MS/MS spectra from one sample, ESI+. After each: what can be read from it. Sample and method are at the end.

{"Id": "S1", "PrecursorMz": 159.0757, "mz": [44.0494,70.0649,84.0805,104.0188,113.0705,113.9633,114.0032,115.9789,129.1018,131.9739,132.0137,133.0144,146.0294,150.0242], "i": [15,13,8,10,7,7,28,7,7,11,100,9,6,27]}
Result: Best ion formula, uncertain: C6H11N2O3+. Much of the strong signal is not assigned to this ion. Retention 6.8 min.

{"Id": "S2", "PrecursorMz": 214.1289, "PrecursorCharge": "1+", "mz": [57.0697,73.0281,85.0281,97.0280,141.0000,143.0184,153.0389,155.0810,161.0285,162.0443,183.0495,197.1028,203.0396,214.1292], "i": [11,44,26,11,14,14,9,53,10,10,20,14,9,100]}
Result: Tentative formulas, best first: C8H16N5O2+, score 0.66. Top candidate: [M+H]+ of C8H15N5O2. Assuming C8H16N5O2+: fragment formulas: 197.1028 C8H13N4O2+, 155.0810 C7H11N2O2+, 97.0280 C5H5O2+, 85.0281 C4H5O2+, 73.0281 C3H5O2+, 57.0697 C4H9+. Losses from the precursor: NH3 to 197.1028. Retention 6.8 min.

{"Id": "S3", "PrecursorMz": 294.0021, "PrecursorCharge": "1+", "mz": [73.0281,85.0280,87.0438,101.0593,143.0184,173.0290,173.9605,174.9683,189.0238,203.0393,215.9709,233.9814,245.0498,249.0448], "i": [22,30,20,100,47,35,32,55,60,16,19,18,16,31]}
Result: Losses from the precursor: C2H4O2 to 233.9814. By mass alone: 87.0438 C4H7O2+, 85.0280 C4H5O2+, 73.0281 C3H5O2+. Retention 6.8 min.

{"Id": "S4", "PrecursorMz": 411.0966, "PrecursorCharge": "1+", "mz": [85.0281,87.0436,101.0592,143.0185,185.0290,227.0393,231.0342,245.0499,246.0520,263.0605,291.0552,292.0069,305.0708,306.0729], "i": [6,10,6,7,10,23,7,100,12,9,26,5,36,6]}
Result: Tentative formulas, best first: C19H20N2NaO5S+, score 0.14. By mass alone: 101.0592 C5H9O2+, 87.0436 C4H7O2+, 85.0281 C4H5O2+. Retention 6.8 min.

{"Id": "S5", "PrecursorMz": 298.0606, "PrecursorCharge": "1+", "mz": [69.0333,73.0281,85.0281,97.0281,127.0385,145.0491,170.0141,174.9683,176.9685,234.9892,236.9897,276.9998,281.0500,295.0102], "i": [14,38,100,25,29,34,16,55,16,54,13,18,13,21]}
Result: By mass alone: 145.0491 C6H9O4+, 127.0385 C6H7O3+, 97.0281 C5H5O2+, 85.0281 C4H5O2+, 73.0281 C3H5O2+, 69.0333 C4H5O+. Retention 6.8 min.

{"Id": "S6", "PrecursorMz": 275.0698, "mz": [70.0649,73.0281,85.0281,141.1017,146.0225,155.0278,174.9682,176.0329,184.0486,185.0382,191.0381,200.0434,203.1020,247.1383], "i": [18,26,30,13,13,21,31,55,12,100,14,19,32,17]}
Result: By mass alone: 141.1017 C7H13N2O+, 85.0281 C4H5O2+, 73.0281 C3H5O2+, 70.0649 C4H8N+. Commonly read as 70.0649 (proline immonium), though other structures fit. Retention 6.8 min.

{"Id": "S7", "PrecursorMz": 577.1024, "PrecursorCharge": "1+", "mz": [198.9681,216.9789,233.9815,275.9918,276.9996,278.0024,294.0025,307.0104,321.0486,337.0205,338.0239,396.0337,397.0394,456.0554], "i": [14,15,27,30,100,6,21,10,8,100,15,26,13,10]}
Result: Losses from the precursor: C6H12O6 to 397.0394. Retention 6.8 min.

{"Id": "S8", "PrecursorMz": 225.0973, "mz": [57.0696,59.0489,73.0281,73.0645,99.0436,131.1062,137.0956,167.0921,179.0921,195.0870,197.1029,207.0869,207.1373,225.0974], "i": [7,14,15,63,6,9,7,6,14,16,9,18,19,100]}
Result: Ion C9H13N4O3+, likely [M+H]+ of C9H12N4O3; structure open. Retention 6.8 min.
Peak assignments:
57.0696 C4H9+ (loss of C5H4N4O3)
59.0489 C3H7O+ (loss of C6H6N4O2)
73.0281 C3H5O2+ (loss of C6H8N4O)
73.0645 C4H9O+ (loss of C5H4N4O2)
99.0436 C5H7O2+ (loss of C4H6N4O)
167.0921 C7H11N4O+ (loss of C2H2O2)
179.0921 C8H11N4O+ (loss of CH2O2)
195.0870 C8H11N4O2+ (loss of CH2O)
197.1029 C8H13N4O2+ (loss of CO)
207.0869 C9H11N4O2+ (loss of H2O)
225.0974 C9H13N4O3+ (precursor)
Chance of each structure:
O=C1NC(Cc2cnc[nH]2)C(=O)NC1CO as [M+H]+ (in silico) 0.12
Ser-His, NC(CO)C(=O)NC(Cc1cnc[nH]1)C(=O)O as [M+H-H2O]+ 0.12
something else 0.76

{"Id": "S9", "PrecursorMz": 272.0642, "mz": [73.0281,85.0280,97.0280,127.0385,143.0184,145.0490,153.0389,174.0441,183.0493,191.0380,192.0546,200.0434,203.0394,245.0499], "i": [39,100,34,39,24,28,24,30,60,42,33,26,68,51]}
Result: By mass alone: 127.0385 C6H7O3+, 97.0280 C5H5O2+, 85.0280 C4H5O2+, 73.0281 C3H5O2+. Retention 6.8 min.

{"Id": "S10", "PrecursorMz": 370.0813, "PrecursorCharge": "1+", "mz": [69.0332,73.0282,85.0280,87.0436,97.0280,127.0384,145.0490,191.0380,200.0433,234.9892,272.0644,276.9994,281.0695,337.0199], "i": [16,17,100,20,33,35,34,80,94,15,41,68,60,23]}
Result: By mass alone: 145.0490 C6H9O4+, 127.0384 C6H7O3+, 97.0280 C5H5O2+, 87.0436 C4H7O2+, 85.0280 C4H5O2+, 73.0282 C3H5O2+, 69.0332 C4H5O+. Retention 6.8 min.

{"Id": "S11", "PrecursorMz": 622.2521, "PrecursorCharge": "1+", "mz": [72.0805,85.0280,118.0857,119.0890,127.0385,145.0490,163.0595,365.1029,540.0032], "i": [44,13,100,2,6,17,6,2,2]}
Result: Tentative formulas, best first: C36H36N3O7+, score 0.29. By mass alone: 163.0595 C6H11O5+, 145.0490 C6H9O4+, 127.0385 C6H7O3+, 118.0857 C5H12NO2+, 85.0280 C4H5O2+, 72.0805 C4H10N+. Retention 6.9 min.

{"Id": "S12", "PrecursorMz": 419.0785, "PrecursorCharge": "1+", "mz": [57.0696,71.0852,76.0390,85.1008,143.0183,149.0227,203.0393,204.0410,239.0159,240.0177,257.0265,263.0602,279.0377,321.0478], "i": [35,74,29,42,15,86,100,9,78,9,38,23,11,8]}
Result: Losses from the precursor: C6H10O5 to 257.0265, C6H12O6 to 239.0159. By mass alone: 85.1008 C6H13+, 76.0390 C2H6NO2+, 71.0852 C5H11+, 57.0696 C4H9+. Retention 6.9 min.

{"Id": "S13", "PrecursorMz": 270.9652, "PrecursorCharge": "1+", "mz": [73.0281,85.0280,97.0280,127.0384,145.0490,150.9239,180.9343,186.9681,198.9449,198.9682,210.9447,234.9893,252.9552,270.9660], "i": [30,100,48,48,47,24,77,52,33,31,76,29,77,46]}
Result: Losses from the precursor: H2O to 252.9552, HCl to 234.9893, C2H4O2 to 210.9447. Retention 6.9 min.

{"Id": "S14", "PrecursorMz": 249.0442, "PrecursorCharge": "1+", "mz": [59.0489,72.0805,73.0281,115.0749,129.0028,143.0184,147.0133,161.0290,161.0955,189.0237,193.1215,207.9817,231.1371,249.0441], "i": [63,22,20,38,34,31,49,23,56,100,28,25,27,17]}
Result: Losses from the precursor: C2H4O2 to 189.0237. By mass alone: 115.0749 C6H11O2+, 73.0281 C3H5O2+, 59.0489 C3H7O+. Retention 6.9 min.

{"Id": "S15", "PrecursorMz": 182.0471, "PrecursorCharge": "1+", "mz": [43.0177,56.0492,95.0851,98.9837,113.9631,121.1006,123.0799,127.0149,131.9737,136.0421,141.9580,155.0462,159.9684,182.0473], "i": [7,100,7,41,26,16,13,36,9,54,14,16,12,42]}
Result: Tentatively methionine sulfone, CS(=O)(=O)CCC(N)C(=O)O or a related isomer (C5H11NO4S, [M+H]+). Retention 6.9 min.

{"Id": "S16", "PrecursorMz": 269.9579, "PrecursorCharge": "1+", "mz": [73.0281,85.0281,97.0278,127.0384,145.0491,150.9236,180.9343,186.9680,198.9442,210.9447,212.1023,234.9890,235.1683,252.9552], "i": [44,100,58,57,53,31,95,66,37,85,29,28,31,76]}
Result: Not annotated. Retention 6.9 min.

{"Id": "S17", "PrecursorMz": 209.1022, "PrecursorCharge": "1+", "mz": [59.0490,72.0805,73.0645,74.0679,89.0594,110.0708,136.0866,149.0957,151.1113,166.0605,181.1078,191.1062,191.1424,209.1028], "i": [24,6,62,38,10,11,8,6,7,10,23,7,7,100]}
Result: Best ion formula, uncertain: C9H13N4O2+. Retention 6.9 min.
Peak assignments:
59.0490 C3H7O+ (loss of C6H6N4O)
72.0805 C4H10N+ (loss of C5H3N3O2)
73.0645 C4H9O+ (loss of C5H4N4O)
110.0708 C5H8N3+ (loss of C4H5NO2)
136.0866 C7H10N3+ (loss of C2H3NO2)
166.0605 C7H8N3O2+ (loss of C2H5N)
181.1078 C8H13N4O+ (loss of CO)
209.1028 C9H13N4O2+ (precursor)

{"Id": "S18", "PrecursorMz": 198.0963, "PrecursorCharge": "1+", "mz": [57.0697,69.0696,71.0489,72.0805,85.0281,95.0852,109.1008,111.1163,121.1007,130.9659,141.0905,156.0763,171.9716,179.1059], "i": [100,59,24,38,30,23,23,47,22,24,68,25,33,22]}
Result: Best ion formula, uncertain: C6H16NO6+. Retention 6.9 min.

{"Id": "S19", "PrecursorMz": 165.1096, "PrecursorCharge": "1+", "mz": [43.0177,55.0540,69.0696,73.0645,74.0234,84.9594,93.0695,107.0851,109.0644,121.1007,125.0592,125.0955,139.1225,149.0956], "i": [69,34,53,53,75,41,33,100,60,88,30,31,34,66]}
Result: Unassigned. Retention 7.0 min.

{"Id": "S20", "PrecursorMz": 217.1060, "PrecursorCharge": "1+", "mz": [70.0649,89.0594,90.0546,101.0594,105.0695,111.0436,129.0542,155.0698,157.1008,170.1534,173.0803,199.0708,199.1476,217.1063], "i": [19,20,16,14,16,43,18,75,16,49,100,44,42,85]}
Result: By mass alone: 173.0803 C8H13O4+, 157.1008 C12H13+, 155.0698 C8H11O3+, 129.0542 C6H9O3+, 111.0436 C6H7O2+, 105.0695 C8H9+, 101.0594 C5H9O2+, 89.0594 C4H9O2+, 70.0649 C4H8N+. Commonly read as 89.0594 (polyethylene glycol unit), 70.0649 (proline immonium), though other structures fit. Retention 7.0 min.

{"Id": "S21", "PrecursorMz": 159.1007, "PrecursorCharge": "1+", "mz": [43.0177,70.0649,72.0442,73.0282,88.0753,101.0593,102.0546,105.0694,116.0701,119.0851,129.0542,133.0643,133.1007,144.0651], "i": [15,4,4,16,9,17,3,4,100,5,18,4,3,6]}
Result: Ion C8H15O3+, likely [M+H]+ of C8H14O3; structure open. Much of the strong signal is not assigned to this ion. Retention 7.1 min.

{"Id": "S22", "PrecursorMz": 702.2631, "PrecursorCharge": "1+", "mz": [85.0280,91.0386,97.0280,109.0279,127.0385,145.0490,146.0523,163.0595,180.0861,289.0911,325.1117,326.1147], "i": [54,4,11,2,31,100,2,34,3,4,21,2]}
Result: Tentative formulas, best first: C37H40N3O11+, score 0.21. By mass alone: 163.0595 C6H11O5+, 145.0490 C6H9O4+, 127.0385 C6H7O3+, 97.0280 C5H5O2+, 85.0280 C4H5O2+. Commonly read as 163.0595 (hexose oxonium), though other structures fit. Retention 7.1 min.

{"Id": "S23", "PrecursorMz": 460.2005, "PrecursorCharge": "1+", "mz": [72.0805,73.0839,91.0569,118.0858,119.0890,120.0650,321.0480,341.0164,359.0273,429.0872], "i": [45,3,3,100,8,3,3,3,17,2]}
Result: Tentative formulas, best first: C17H34NO13+, score 0.63. By mass alone: 118.0858 C5H12NO2+, 72.0805 C4H10N+. Retention 7.1 min.

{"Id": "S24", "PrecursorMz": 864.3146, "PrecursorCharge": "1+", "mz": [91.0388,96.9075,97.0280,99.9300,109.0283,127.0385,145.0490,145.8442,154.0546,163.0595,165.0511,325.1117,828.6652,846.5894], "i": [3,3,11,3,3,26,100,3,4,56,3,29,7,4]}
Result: By mass alone: 163.0595 C6H11O5+, 145.0490 C6H9O4+, 127.0385 C6H7O3+, 97.0280 C5H5O2+. Commonly read as 163.0595 (hexose oxonium), though other structures fit. Retention 7.1 min.

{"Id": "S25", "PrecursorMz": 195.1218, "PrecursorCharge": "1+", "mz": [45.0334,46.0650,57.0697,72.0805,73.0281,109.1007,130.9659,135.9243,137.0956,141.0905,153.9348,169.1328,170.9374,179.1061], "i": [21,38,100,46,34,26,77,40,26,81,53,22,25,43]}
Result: Losses from the precursor: 3 H2O to 141.0905. By mass alone: 72.0805 C4H10N+, 57.0697 C4H9+, 46.0650 C2H8N+, 45.0334 C2H5O+. Retention 7.1 min.

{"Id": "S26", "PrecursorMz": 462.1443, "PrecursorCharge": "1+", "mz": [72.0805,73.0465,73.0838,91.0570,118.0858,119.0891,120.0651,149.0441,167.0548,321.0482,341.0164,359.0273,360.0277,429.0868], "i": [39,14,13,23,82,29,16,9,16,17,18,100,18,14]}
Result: Likely siloxane background ion. Retention 7.1 min.

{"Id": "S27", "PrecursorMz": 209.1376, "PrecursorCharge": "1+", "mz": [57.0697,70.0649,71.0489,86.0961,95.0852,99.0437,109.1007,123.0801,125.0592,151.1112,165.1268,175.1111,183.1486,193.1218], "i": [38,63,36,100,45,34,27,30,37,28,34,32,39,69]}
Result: By mass alone: 86.0961 C5H12N+, 70.0649 C4H8N+, 57.0697 C4H9+. Commonly read as 86.0961 (leucine or isoleucine immonium), 70.0649 (proline immonium), though other structures fit. Retention 7.2 min.

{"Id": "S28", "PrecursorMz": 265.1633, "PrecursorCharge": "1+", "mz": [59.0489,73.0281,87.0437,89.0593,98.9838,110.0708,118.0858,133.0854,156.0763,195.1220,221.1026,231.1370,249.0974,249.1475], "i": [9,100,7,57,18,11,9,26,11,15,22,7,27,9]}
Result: Ion C12H25O6+, likely [M+H]+ of C12H24O6; structure open. Retention 7.2 min.
Peak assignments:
59.0489 C3H7O+
73.0281 C3H5O2+ (loss of C9H20O4)
87.0437 C4H7O2+ (loss of C8H18O4)
89.0593 C4H9O2+ (loss of C8H16O4)
133.0854 C6H13O3+ (loss of C6H12O3)
195.1220 C8H19O5+ (loss of C4H6O)

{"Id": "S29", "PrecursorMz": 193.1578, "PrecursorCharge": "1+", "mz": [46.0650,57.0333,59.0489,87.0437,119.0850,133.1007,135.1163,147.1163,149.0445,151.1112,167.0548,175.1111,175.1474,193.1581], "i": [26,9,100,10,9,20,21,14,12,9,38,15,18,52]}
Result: Ion C13H21O+, likely [M+H]+ of C13H20O; structure open. Retention 7.2 min.
Peak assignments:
57.0333 C3H5O+ (loss of C10H16)
59.0489 C3H7O+ (loss of C10H14)
119.0850 C9H11+ (loss of C4H10O)
133.1007 C10H13+ (loss of C3H8O)
135.1163 C10H15+ (loss of C3H6O)
147.1163 C11H15+ (loss of C2H6O)
151.1112 C10H15O+ (loss of C3H6)
175.1474 C13H19+ (loss of H2O)
193.1581 C13H21O+ (precursor)

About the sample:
Sample origin: Archangium primigenium
Acquired on: Orbitrap Fusion
Sample: method: Orbitrap Fusion
Dataset: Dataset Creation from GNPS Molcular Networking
